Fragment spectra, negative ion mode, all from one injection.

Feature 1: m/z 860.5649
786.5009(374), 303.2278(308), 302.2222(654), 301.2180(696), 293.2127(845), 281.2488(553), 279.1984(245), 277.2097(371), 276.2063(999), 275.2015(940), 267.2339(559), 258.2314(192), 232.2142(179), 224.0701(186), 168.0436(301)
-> Ion formula probably C45H83NO12P-. Class: Glycerophospholipids. This scan alone may not settle the call. Estimated probability 0.75. The spectrum may be mixed. Elutes at 6.0 min. CE 30.
Annotated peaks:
  m/z 168.0436 C4H11NO4P-
  m/z 224.0701 C7H15NO5P-
  m/z 275.2015 C18H27O2-
  m/z 279.1984 C20H25N-•
  m/z 281.2488 C18H33O2-
  m/z 293.2127 C18H29O3-
  m/z 301.2180 C20H29O2-

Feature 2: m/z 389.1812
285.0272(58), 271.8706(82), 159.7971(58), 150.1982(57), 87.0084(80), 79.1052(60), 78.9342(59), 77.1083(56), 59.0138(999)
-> Composition C18H29O9-; not identified further. This scan alone may not settle the call. Estimated probability 0.96. The spectrum may be mixed. Elutes at 6.0 min. CE 30.
Annotated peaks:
  m/z 59.0138 C2H3O2-
  m/z 87.0084 C3H3O3-

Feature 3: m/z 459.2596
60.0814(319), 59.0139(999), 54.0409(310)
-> Ion formula probably C23H39O9-. This scan alone may not settle the call. Estimated probability 0.78. The spectrum may be mixed. Elutes at 6.0 min. CE 30.
Annotated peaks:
  m/z 59.0139 C2H3O2-

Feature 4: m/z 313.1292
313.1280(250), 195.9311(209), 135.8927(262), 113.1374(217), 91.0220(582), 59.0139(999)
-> Ion formula probably C15H21O7-. This scan alone may not settle the call. The spectrum may be mixed. Elutes at 6.0 min. CE 30.

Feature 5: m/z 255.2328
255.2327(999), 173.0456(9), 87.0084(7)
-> Ion formula probably C16H31O2-. This scan alone may not settle the call. Elutes at 6.0 min. CE 30.

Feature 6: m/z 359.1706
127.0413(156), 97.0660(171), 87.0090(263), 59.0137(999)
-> Ion formula probably C17H27O8-. Estimated probability 0.90. The spectrum may be mixed. Elutes at 6.0 min. CE 30.
Annotated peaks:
  m/z 59.0137 C2H3O2-
  m/z 87.0090 C3H3O3-
  m/z 97.0660 C6H9O-

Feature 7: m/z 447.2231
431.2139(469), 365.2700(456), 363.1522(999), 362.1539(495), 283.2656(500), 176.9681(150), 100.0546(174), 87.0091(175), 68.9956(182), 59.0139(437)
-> Ion formula probably C21H35O10-. This scan alone may not settle the call. Some main peaks are unassigned, so the spectrum may be mixed. The spectrum may be mixed. Elutes at 6.0 min. CE 30.

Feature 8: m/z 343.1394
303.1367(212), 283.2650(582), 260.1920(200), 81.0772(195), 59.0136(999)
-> Ion formula probably C16H23O8-. The spectrum may be mixed. Elutes at 6.0 min. CE 30.

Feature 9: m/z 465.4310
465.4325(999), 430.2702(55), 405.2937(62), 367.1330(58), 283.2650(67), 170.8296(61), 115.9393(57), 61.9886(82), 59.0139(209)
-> Ion formula probably C30H57O3-. The spectrum may be mixed. Elutes at 6.0 min. CE 30.

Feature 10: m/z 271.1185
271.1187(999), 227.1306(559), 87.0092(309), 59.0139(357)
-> Composition C13H19O6-; not identified further. This scan alone may not settle the call. Estimated probability 0.95. Elutes at 6.0 min. CE 30.
Annotated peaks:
  m/z 59.0139 C2H3O2-
  m/z 87.0092 C3H3O3- (loss of C10H16O3)
  m/z 271.1187 C13H19O6- precursor

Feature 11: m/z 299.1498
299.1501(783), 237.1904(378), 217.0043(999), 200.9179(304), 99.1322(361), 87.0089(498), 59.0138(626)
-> Ion formula probably C15H23O6-. This scan alone may not settle the call. The spectrum may be mixed. Elutes at 6.0 min. CE 30.

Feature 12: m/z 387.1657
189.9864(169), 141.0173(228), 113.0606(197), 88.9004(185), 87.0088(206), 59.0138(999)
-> Ion formula probably C18H27O9-. This scan alone may not settle the call. Estimated probability 0.88. The spectrum may be mixed. Elutes at 6.0 min. CE 30.
Annotated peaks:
  m/z 59.0138 C2H3O2-
  m/z 87.0088 C3H3O3-
  m/z 113.0606 C6H9O2-

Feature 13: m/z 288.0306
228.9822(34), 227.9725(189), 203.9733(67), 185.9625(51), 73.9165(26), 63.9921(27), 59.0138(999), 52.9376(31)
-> Ranked ion formulas (unconfirmed): C11H12Cl2N3O2-, score 0.17. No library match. The spectrum may be mixed. Elutes at 6.0 min. CE 30.

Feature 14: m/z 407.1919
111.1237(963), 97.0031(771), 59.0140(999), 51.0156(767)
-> Ion formula probably C18H31O10-. This scan alone may not settle the call. Some main peaks are unassigned, so the spectrum may be mixed. Elutes at 6.0 min. CE 30.

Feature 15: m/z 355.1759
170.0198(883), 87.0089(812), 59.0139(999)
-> Ion formula probably C18H27O7-. Estimated probability 0.55. The spectrum may be mixed. Elutes at 6.0 min. CE 30.
Annotated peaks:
  m/z 59.0139 C2H3O2-
  m/z 87.0089 C3H3O3-

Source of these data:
Sample origin: Caenorhabditis elegans
Instrument: Thermo Orbitrap ID-X Tribrid
Study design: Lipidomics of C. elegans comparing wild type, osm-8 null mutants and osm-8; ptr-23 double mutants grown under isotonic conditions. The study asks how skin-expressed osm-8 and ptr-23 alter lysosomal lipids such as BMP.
Medium: NGM plates with OP50, 51 mM NaCl
Genotype: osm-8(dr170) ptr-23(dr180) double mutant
Method: negative mode lipidomics, C18
Time: day 1 adult
Material: whole worms (day 1 adults)
Study: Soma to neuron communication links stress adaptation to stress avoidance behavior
